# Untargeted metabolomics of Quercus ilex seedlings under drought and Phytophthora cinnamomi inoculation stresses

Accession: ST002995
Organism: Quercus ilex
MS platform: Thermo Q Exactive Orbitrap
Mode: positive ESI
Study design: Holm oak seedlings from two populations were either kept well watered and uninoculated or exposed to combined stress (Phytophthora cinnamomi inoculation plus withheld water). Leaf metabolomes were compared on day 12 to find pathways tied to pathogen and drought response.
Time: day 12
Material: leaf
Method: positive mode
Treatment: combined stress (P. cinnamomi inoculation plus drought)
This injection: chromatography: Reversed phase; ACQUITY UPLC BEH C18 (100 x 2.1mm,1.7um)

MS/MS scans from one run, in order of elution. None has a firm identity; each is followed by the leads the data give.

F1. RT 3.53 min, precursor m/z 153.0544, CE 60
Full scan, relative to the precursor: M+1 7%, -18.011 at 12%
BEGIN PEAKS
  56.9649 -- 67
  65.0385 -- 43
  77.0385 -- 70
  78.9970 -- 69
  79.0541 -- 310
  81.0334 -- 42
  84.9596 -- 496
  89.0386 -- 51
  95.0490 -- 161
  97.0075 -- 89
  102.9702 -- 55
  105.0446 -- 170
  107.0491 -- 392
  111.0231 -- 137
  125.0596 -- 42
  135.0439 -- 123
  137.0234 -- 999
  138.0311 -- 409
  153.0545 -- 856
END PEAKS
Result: Likely formula C8H8O3 ([M+H]+, ion C8H9O3+).
Assigned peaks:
  153.0545 C8H9O3+ precursor
  138.0311 C7H6O3+•
  137.0234 C7H5O3+ (loss of CH4)
  135.0439 C8H7O2+ (loss of H2O)
  125.0596 C7H9O2+ (loss of CO)
  107.0491 C7H7O+ (loss of CH2O2)
  95.0490 C6H7O+ (loss of C2H2O2)
  89.0386 C7H5+ (loss of CH2O2 + H2O)
  81.0334 C5H5O+ (loss of C3H4O2)
  79.0541 C6H7+ (loss of C2H2O3)
  77.0385 C6H5+ (loss of C2H4O3)
  65.0385 C5H5+ (loss of C3H4O3)
Candidates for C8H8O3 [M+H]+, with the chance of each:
  2',4'-dihydroxyacetophenone, CC(=O)c1ccc(O)cc1O 0.11
  2',3'-Dihydroxyacetophenone, CC(=O)c1cccc(O)c1O 0.11
  2,6-dihydroxyacetophenone, CC(=O)c1c(O)cccc1O 0.06
  other 0.72

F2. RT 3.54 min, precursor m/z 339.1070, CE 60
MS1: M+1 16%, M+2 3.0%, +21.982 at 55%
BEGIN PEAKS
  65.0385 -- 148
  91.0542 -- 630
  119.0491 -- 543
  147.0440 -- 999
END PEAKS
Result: [M+H]+ of C16H18O8; a weak lead is 4-P-Coumaroylquinic acid, O=C(C=Cc1ccc(O)cc1)OC1C(O)CC(O)(C(=O)O)CC1O or something close to it.
Assigned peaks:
  147.0440 C9H7O2+
  119.0491 C8H7O+
  91.0542 C7H7+
  65.0385 C5H5+
Candidates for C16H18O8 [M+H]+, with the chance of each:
  O=C(C=Cc1ccc(O)cc1)OC1CC(O)(C(=O)O)CC(O)C1O 0.30
  4-P-Coumaroylquinic acid, O=C(C=Cc1ccc(O)cc1)OC1C(O)CC(O)(C(=O)O)CC1O 0.12
  other 0.58

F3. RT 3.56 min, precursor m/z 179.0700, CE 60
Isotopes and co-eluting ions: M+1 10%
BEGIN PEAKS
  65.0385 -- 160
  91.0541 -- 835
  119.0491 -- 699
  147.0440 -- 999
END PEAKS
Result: [M+H]+ of C10H10O3; a weak lead is Methyl 4-hydroxycinnamate, COC(=O)C=Cc1ccc(O)cc1 or something close to it.
Assigned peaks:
  147.0440 C9H7O2+ (loss of CH4O)
  119.0491 C8H7O+ (loss of C2H4O2)
  91.0541 C7H7+ (loss of C3H4O3)
  65.0385 C5H5+
Candidates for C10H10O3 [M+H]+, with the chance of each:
  Methyl 4-hydroxycinnamate, COC(=O)C=Cc1ccc(O)cc1 0.34
  other 0.66

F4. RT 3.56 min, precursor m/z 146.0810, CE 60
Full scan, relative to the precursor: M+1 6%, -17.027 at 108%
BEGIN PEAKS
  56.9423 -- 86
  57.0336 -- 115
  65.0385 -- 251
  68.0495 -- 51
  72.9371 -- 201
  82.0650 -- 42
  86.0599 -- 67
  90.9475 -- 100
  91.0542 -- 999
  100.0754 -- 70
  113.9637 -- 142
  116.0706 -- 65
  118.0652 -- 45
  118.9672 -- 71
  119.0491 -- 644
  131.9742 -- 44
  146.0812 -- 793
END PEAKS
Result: Ion formula C6H12NO3+; adduct and structure open. This ion alone may not settle the call. Much of the strong signal is not assigned to this ion.

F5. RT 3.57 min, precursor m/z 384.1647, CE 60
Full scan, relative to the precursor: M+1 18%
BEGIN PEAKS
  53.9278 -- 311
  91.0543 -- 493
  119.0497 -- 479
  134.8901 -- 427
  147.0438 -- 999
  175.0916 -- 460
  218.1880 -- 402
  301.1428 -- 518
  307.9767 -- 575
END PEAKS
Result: Ion formula probably C18H26NO8+. This scan alone may not settle the call.

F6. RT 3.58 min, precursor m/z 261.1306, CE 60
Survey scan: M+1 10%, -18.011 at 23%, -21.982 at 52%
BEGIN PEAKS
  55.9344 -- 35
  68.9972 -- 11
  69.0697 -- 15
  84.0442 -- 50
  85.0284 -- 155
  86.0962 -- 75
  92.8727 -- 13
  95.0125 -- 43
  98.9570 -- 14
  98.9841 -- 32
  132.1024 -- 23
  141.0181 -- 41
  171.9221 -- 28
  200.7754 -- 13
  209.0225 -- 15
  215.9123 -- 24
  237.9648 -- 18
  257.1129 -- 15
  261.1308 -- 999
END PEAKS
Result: Fragments with one fitting formula: 86.0962 C5H12N+, 84.0442 C4H6NO+, 69.0697 C5H9+. Possible markers: 86.0962 (leucine or isoleucine immonium), 84.0442 (glutamate or glutamine fragment).

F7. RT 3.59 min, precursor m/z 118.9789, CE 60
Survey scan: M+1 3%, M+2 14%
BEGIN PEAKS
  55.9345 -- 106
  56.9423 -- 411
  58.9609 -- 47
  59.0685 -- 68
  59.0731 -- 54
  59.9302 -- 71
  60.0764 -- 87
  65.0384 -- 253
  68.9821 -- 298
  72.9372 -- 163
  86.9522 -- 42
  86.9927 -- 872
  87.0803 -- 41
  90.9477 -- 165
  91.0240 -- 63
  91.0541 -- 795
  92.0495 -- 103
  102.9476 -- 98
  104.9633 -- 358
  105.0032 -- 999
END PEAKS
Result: Precursor loses C2H4 to 90.9477, C2H6O to 72.9372.

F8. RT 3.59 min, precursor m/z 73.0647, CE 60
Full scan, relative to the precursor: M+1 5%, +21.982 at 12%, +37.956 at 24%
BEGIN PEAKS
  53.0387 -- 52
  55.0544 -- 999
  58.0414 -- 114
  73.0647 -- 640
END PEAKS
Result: Likely formula C4H8O ([M+H]+, ion C4H9O+). Likely class: Organooxygen compounds.
Assigned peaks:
  73.0647 C4H9O+ precursor
  55.0544 C4H7+ (loss of H2O)
Candidates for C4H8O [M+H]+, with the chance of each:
  Butanone, CCC(C)=O 0.30
  2-methylpropanal, CC(C)C=O 0.11
  other 0.59

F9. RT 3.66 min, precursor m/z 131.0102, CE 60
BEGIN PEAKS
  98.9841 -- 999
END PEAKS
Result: Likely inorganic or metal-containing ion. The spectrum may be mixed.

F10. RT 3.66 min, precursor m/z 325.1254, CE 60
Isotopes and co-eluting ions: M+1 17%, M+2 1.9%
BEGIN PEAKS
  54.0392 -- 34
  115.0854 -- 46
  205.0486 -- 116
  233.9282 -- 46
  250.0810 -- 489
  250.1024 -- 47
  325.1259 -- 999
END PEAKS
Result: Likely formula C14H22O7 ([M+Na]+, ion C14H22NaO7+). This scan alone may not settle the call.
Assigned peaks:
  325.1259 C14H22NaO7+ precursor
  250.0810 C11H15NaO5+•
  205.0486 C11H9O4+

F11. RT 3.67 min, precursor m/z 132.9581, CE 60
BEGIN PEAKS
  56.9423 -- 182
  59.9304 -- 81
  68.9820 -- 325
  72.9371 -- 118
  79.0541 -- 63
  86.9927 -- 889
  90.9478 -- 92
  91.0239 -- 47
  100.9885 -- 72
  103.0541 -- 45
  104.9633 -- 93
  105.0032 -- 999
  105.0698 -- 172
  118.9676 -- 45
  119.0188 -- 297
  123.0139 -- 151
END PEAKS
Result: Likely inorganic or metal-containing ion. This scan alone may not settle the call. The spectrum may be mixed.

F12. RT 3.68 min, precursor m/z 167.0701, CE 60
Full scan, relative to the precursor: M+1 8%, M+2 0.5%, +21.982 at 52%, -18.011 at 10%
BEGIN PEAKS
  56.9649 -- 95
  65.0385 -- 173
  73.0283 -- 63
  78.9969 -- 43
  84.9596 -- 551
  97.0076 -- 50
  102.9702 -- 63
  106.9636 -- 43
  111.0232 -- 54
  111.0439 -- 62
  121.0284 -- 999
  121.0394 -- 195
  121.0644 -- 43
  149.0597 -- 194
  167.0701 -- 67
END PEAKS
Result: [M+H]+ of C9H10O3; best candidate, uncertain: 3-hydroxy-1-(4-hydroxyphenyl)propan-1-one, O=C(CCO)c1ccc(O)cc1.
Assigned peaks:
  167.0701 C9H11O3+ precursor
  149.0597 C9H9O2+ (loss of H2O)
  121.0644 C8H9O+ (loss of CH2O2)
  121.0284 C7H5O2+ (loss of C2H6O)
  111.0439 C6H7O2+ (loss of C3H4O)
  73.0283 C3H5O2+ (loss of C6H6O)
  65.0385 C5H5+
Candidates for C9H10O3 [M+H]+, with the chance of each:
  3-hydroxy-1-(4-hydroxyphenyl)propan-1-one, O=C(CCO)c1ccc(O)cc1 0.56
  other 0.44

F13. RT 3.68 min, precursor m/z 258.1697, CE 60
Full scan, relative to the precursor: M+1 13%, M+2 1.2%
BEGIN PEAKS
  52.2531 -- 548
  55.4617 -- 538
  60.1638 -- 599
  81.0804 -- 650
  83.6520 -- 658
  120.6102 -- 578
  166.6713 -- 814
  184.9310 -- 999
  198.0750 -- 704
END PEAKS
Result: Ion formula C13H24NO4+; adduct and structure open. This scan alone may not settle the call. Much of the strong signal is not assigned to this ion.

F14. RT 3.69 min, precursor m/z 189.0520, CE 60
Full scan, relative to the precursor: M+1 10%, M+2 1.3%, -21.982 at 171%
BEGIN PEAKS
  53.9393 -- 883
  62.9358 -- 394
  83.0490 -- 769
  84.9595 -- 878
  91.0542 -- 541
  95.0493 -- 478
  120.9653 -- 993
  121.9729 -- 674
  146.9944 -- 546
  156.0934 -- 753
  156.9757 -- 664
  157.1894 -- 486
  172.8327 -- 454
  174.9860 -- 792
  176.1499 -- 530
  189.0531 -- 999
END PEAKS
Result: Ion formula C9H10NaO3+; adduct and structure open. This ion alone may not settle the call. Much of the strong signal is not assigned to this ion.

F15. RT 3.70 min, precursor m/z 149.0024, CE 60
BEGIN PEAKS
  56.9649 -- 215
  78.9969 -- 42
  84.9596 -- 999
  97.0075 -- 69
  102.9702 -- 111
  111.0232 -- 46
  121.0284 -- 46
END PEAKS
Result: Likely calcium adduct ion: CaC5H5N2O+. The spectrum may be mixed.

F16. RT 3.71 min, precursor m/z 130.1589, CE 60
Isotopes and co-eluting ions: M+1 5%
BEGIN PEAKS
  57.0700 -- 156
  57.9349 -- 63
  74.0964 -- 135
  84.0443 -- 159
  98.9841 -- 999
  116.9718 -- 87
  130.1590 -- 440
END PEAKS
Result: Ion formula C8H20N+; adduct and structure open. Much of the strong signal is not assigned to this ion.
